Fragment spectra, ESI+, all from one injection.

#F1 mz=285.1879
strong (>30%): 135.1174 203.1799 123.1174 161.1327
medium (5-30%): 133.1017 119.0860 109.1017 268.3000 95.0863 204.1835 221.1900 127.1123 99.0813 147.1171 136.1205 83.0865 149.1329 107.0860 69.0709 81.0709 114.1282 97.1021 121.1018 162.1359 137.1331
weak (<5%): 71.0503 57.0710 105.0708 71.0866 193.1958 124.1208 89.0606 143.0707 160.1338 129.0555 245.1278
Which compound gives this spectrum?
Fragments with one fitting formula: 149.1329 C11H17+, 137.1331 C10H17+, 135.1174 C10H15+, 127.1123 C8H15O+, 123.1174 C9H15+, 121.1018 C9H13+, 109.1017 C8H13+, 107.0860 C8H11+, 99.0813 C6H11O+, 97.1021 C7H13+, 95.0863 C7H11+, 83.0865 C6H11+. Formula candidates: C16H29O2S+ 0.24. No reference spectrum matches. It comes off at 755 s.

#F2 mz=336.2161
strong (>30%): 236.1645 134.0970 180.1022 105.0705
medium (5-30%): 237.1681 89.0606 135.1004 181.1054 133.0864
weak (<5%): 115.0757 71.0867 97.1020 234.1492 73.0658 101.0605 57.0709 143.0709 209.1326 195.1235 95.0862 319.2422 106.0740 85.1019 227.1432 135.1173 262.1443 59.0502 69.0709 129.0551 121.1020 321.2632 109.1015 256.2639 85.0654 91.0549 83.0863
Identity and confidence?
Ion C19H30NO4+, likely [M+H]+ of C19H29NO4; structure open. (p = 0.83). It comes off at 756 s.
Assigned peaks: 71.0867 = C5H11+; 97.1020 = C7H13+; 105.0705 = C8H9+; 115.0757 = C6H11O2+; 134.0970 = C9H12N+; 180.1022 = C10H14NO2+; 236.1645 = C14H22NO2+
Structure candidates for C19H29NO4 [M+H]+, most likely first: CC(C)(C)OC(=O)NC(CC(=O)O)Cc1ccc(C(C)(C)C)cc1: 0.20; none of these: 0.80

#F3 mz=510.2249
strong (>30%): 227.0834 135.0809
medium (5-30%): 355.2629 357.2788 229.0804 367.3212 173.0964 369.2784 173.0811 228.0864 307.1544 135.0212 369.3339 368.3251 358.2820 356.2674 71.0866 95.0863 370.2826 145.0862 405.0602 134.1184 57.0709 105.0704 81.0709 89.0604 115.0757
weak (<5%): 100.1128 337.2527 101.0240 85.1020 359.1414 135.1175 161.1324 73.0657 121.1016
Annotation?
Tentative composition C26H37ClNO7+. (p = 0.68). It comes off at 759 s.
Assigned peaks: 57.0709 = C4H9+; 71.0866 = C5H11+; 81.0709 = C6H9+; 85.1020 = C6H13+; 95.0863 = C7H11+; 101.0240 = C4H5O3+; 105.0704 = C8H9+; 115.0757 = C6H11O2+; 135.0212 = C5H8ClO2+; 135.0809 = C9H11O+; 135.1175 = C10H15+; 145.0862 = C7H13O3+; 173.0811 = C8H13O4+; 173.0964 = C12H13O+; 227.0834 = C12H16ClO2+; 307.1544 = C17H23O5+; 337.2527 = C24H33O+; 355.2629 = C24H35O2+; 357.2788 = C24H37O2+; 359.1414 = C21H24ClO3+; 369.2784 = C25H37O2+

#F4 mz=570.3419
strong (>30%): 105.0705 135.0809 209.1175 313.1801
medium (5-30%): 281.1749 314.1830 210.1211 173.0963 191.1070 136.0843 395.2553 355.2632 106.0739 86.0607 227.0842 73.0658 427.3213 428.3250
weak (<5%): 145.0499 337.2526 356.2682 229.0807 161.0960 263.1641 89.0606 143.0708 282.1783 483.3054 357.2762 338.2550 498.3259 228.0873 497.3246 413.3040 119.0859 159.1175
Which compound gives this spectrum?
Fragments with one fitting formula: 135.0809 C9H11O+, 105.0705 C8H9+, 86.0607 C4H8NO+. No formula scored well. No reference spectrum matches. It comes off at 758 s.

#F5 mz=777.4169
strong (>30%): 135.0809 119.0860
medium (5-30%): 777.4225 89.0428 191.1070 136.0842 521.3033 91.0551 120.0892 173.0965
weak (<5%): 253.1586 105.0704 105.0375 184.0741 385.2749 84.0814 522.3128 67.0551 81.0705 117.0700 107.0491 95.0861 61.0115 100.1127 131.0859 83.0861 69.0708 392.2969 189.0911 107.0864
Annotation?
Fragments with one fitting formula: 135.0809 C9H11O+, 119.0860 C9H11+, 91.0551 C7H7+. No formula scored well. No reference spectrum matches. It comes off at 755 s.

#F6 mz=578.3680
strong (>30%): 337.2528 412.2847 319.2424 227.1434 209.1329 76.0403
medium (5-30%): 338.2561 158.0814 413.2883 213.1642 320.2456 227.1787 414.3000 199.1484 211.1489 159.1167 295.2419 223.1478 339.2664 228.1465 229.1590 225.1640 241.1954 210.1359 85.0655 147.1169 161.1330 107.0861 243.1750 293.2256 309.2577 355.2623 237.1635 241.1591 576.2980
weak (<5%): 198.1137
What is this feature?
Ion C32H52NO8+, likely [M+H]+ of C32H51NO8; structure open. (p = 0.83). It comes off at 757 s.
Assigned peaks: 76.0403 = C2H6NO2+; 85.0655 = C5H9O+; 107.0861 = C8H11+; 147.1169 = C11H15+; 158.0814 = C7H12NO3+; 159.1167 = C12H15+; 161.1330 = C12H17+; 198.1137 = C10H16NO3+; 199.1484 = C15H19+; 209.1329 = C16H17+; 211.1489 = C16H19+; 213.1642 = C16H21+; 225.1640 = C17H21+; 227.1434 = C16H19O+; 229.1590 = C16H21O+; 241.1591 = C17H21O+; 241.1954 = C18H25+; 243.1750 = C17H23O+; 295.2419 = C22H31+; 309.2577 = C23H33+; 337.2528 = C24H33O+; 412.2847 = C26H38NO3+; 414.3000 = C26H40NO3+

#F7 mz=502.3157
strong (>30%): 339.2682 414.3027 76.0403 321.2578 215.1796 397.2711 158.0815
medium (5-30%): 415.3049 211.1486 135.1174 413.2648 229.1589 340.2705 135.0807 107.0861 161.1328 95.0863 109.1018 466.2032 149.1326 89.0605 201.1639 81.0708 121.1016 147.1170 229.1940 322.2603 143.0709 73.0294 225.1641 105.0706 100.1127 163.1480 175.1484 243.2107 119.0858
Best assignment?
Tentative composition C29H44NO6+. Another ion of the same compound would help confirm this. (p = 0.61). It comes off at 756 s.
Assigned peaks: 73.0294 = C3H5O2+; 76.0403 = C2H6NO2+; 81.0708 = C6H9+; 95.0863 = C7H11+; 100.1127 = C6H14N+; 105.0706 = C8H9+; 107.0861 = C8H11+; 109.1018 = C8H13+; 119.0858 = C9H11+; 121.1016 = C9H13+; 135.0807 = C9H11O+; 135.1174 = C10H15+; 147.1170 = C11H15+; 149.1326 = C11H17+; 158.0815 = C7H12NO3+; 161.1328 = C12H17+; 163.1480 = C12H19+; 175.1484 = C13H19+; 201.1639 = C15H21+; 211.1486 = C16H19+; 215.1796 = C16H23+; 225.1641 = C17H21+; 229.1589 = C16H21O+; 243.2107 = C18H27+; 321.2578 = C24H33+; 339.2682 = C24H35O+; 414.3027 = C26H40NO3+ loss of C3H4O3

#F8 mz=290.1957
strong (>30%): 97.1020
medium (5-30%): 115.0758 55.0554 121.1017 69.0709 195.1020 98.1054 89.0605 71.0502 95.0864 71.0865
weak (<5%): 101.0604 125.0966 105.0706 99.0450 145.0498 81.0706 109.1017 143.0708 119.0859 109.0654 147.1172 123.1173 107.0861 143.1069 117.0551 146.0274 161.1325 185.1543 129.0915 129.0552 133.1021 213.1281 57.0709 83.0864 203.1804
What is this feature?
Ion C14H28NO5+, likely [M+NH4]+ of C14H24O5; structure open. (p = 0.85). It comes off at 754 s.
Assigned peaks: 55.0554 = C4H7+; 69.0709 = C5H9+; 71.0502 = C4H7O+; 71.0865 = C5H11+; 89.0605 = C4H9O2+; 95.0864 = C7H11+; 97.1020 = C7H13+; 99.0450 = C5H7O2+; 101.0604 = C5H9O2+; 105.0706 = C8H9+; 115.0758 = C6H11O2+; 121.1017 = C9H13+; 125.0966 = C8H13O+; 195.1020 = C11H15O3+ loss of C3H13NO2

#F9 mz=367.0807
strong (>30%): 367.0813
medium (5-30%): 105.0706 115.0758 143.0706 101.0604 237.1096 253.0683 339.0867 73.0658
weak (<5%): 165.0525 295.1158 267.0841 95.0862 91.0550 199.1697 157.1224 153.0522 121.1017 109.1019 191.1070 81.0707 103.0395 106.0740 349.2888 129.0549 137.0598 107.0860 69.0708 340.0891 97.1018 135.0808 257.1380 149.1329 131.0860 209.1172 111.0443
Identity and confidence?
Losses from the precursor: CO to 339.0867. Fragments with one fitting formula: 149.1329 C11H17+, 135.0808 C9H11O+, 131.0860 C10H11+, 129.0549 C6H9O3+, 121.1017 C9H13+, 115.0758 C6H11O2+, 111.0443 C6H7O2+, 109.1019 C8H13+, 107.0860 C8H11+, 105.0706 C8H9+, 103.0395 C4H7O3+, 101.0604 C5H9O2+, 97.1018 C7H13+, 95.0862 C7H11+, 91.0550 C7H7+, 81.0707 C6H9+, 69.0708 C5H9+. Formula candidates: C12H19N2O9S+ 0.20. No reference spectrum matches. It comes off at 758 s.

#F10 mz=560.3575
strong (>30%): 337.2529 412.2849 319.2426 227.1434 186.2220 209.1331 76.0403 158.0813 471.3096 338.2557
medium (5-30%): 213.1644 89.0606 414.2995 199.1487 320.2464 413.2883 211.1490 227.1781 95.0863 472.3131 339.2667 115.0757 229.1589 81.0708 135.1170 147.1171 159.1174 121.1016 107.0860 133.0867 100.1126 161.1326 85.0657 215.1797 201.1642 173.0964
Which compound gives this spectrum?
Tentative composition C32H50NO7+. (p = 0.71). It comes off at 753 s.
Assigned peaks: 76.0403 = C2H6NO2+; 81.0708 = C6H9+; 85.0657 = C5H9O+; 95.0863 = C7H11+; 100.1126 = C6H14N+; 107.0860 = C8H11+; 115.0757 = C6H11O2+; 121.1016 = C9H13+; 135.1170 = C10H15+; 147.1171 = C11H15+; 158.0813 = C7H12NO3+; 159.1174 = C12H15+; 161.1326 = C12H17+; 173.0964 = C12H13O+; 186.2220 = C12H28N+; 199.1487 = C15H19+; 201.1642 = C15H21+; 209.1331 = C16H17+; 211.1490 = C16H19+; 213.1644 = C16H21+; 215.1797 = C16H23+; 227.1434 = C16H19O+; 229.1589 = C16H21O+; 319.2426 = C24H31+; 337.2529 = C24H33O+; 412.2849 = C26H38NO3+

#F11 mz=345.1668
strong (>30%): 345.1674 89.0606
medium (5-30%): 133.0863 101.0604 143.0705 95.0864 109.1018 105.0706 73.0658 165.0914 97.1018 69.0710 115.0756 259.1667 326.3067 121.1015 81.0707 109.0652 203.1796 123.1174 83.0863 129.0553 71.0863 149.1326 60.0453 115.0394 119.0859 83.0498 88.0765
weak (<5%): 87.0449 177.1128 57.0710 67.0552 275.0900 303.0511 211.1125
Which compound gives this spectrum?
Tentative composition C18H26NaO5+. Another ion of the same compound would help confirm this. (p = 0.77). It comes off at 754 s.
Assigned peaks: 57.0710 = C4H9+; 67.0552 = C5H7+; 69.0710 = C5H9+; 71.0863 = C5H11+; 73.0658 = C4H9O+; 81.0707 = C6H9+; 83.0498 = C5H7O+; 83.0863 = C6H11+; 87.0449 = C4H7O2+; 95.0864 = C7H11+; 97.1018 = C7H13+; 101.0604 = C5H9O2+; 105.0706 = C8H9+; 109.0652 = C7H9O+; 109.1018 = C8H13+; 115.0394 = C5H7O3+; 115.0756 = C6H11O2+; 119.0859 = C9H11+; 121.1015 = C9H13+; 123.1174 = C9H15+; 129.0553 = C6H9O3+; 149.1326 = C11H17+; 165.0914 = C10H13O2+; 203.1796 = C15H23+; 211.1125 = C15H15O+; 259.1667 = C15H24NaO2+ loss of C3H2O3; 275.0900 = C13H16NaO5+ loss of C5H10; 345.1674 = precursor

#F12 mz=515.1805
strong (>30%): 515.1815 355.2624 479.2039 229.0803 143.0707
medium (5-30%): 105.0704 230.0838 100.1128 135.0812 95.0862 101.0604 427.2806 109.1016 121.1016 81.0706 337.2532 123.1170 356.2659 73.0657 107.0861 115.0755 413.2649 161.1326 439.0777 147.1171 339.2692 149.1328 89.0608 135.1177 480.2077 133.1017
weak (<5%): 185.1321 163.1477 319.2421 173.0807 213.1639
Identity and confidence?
Fragments with one fitting formula: 161.1326 C12H17+, 149.1328 C11H17+, 147.1171 C11H15+, 135.1177 C10H15+, 135.0812 C9H11O+, 133.1017 C10H13+, 123.1170 C9H15+, 121.1016 C9H13+, 115.0755 C6H11O2+, 109.1016 C8H13+, 107.0861 C8H11+, 105.0704 C8H9+, 101.0604 C5H9O2+, 100.1128 C6H14N+, 95.0862 C7H11+, 81.0706 C6H9+, 73.0657 C4H9O+. No formula scored well. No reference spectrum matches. It comes off at 754 s.

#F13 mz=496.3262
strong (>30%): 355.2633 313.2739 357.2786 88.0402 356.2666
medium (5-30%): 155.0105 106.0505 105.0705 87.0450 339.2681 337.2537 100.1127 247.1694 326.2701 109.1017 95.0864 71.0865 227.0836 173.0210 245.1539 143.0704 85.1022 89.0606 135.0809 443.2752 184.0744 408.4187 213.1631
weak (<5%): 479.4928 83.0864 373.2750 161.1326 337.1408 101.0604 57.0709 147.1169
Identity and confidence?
[M+H]+ of C27H45NO7; probably CC(CCC(=O)O)C1CCC2C3C(O)CC4CC(NC(CO)C(=O)O)CCC4(C)C3CC(O)C12C or a near isomer. Likely class: Steroids and steroid derivatives. (p = 0.76). It comes off at 756 s.
Assigned peaks: 57.0709 = C4H9+; 71.0865 = C5H11+; 83.0864 = C6H11+; 85.1022 = C6H13+; 87.0450 = C4H7O2+; 88.0402 = C3H6NO2+; 95.0864 = C7H11+; 100.1127 = C6H14N+; 101.0604 = C5H9O2+; 105.0705 = C8H9+; 106.0505 = C3H8NO3+; 109.1017 = C8H13+; 135.0809 = C9H11O+; 147.1169 = C11H15+; 161.1326 = C12H17+; 245.1539 = C16H21O2+; 247.1694 = C16H23O2+; 313.2739 = C19H37O3+; 326.2701 = C19H36NO3+; 337.2537 = C24H33O+; 339.2681 = C24H35O+; 355.2633 = C24H35O2+; 357.2786 = C24H37O2+; 373.2750 = C24H37O3+
Structure candidates, most likely first: CC(CCC(=O)O)C1CCC2C3C(O)CC4CC(NC(CO)C(=O)O)CCC4(C)C3CC(O)C12C as [M+H]+: 0.20; CC(=O)C(=O)OC1CCC2(C)C(C1)CC(O)C1C2CC(O)C2(C)C(C(C)CCC(=O)O)CCC12 as [M+NH4]+: 0.08; none of these: 0.72

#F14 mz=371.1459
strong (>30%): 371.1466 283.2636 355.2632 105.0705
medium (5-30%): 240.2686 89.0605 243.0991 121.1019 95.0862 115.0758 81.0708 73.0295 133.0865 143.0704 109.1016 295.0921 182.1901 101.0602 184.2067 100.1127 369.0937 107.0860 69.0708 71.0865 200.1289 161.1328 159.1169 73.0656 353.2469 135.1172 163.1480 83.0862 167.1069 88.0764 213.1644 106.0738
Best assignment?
Fragments with one fitting formula: 163.1480 C12H19+, 161.1328 C12H17+, 159.1169 C12H15+, 135.1172 C10H15+, 133.0865 C6H13O3+, 121.1019 C9H13+, 115.0758 C6H11O2+, 109.1016 C8H13+, 107.0860 C8H11+, 105.0705 C8H9+, 101.0602 C5H9O2+, 100.1127 C6H14N+, 95.0862 C7H11+, 89.0605 C4H9O2+, 88.0764 C4H10NO+, 83.0862 C6H11+, 81.0708 C6H9+, 73.0656 C4H9O+, 71.0865 C5H11+. Possible markers: 133.0865 (polyethylene glycol unit), 89.0605 (polyethylene glycol unit). No formula scored well. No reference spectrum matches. It comes off at 751 s.

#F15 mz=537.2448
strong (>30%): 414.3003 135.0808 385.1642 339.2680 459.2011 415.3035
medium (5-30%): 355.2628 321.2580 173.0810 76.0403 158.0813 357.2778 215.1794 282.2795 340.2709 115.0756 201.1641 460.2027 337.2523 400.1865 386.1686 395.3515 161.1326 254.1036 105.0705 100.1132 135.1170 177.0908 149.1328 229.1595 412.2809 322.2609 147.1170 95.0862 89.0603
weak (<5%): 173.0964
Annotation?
Losses from the precursor: C6H6 to 459.2011. Fragments with one fitting formula: 161.1326 C12H17+, 149.1328 C11H17+, 147.1170 C11H15+, 135.1170 C10H15+, 135.0808 C9H11O+, 115.0756 C6H11O2+, 105.0705 C8H9+, 95.0862 C7H11+, 89.0603 C4H9O2+. No formula scored well. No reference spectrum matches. It comes off at 752 s.

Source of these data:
Sample origin: Fusarium fujikuroi
Acquired on: Q Exactive
Sample metadata: material: culture extract; medium: high-nitrogen ICI medium (60 mM NH4NO3); treatment: conditioned medium of R. solanacearum GMI1000 (ralsolamycin producer)
Project: Fusarium
Accession: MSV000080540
